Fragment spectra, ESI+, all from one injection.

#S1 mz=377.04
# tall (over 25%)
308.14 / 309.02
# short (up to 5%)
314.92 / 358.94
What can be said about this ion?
Likely inorganic or metal-containing ion. This scan alone may not settle the call. Estimated probability 0.78. Elutes at 510 s. CE 35.

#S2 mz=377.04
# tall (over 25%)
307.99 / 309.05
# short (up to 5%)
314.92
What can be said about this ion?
Likely inorganic or metal-containing ion. This scan alone may not settle the call. Estimated probability 0.78. Elutes at 513 s. CE 35.

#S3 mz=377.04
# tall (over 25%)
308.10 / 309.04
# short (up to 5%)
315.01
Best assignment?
Likely inorganic or metal-containing ion. This scan alone may not settle the call. Estimated probability 0.78. Elutes at 514 s. CE 35.

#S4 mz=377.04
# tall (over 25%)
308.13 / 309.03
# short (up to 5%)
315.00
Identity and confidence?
Likely inorganic or metal-containing ion. This scan alone may not settle the call. Estimated probability 0.78. Elutes at 516 s. CE 35.

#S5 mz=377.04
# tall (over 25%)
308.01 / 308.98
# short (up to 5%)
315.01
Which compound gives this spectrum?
Likely inorganic or metal-containing ion. This scan alone may not settle the call. Estimated probability 0.78. Elutes at 519 s. CE 35.

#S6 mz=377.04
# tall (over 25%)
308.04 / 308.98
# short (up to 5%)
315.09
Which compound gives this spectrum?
Likely inorganic or metal-containing ion. This scan alone may not settle the call. Estimated probability 0.78. Elutes at 521 s. CE 35.

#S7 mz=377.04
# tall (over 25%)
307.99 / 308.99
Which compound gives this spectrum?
Likely inorganic or metal-containing ion. This scan alone may not settle the call. Estimated probability 0.78. Elutes at 523 s. CE 35.

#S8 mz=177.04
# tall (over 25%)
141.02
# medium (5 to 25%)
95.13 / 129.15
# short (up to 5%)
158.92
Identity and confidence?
Ion formula probably C6H9O6+. Elutes at 524 s. CE 35.

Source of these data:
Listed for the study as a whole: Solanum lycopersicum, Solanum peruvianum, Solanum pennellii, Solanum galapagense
Instrument: LTQ-FT (Thermo Fisher Scientific)
Sample metadata: cultivar: LA0372; tissue: fruit; organism: Solanum peruvianum
Dataset: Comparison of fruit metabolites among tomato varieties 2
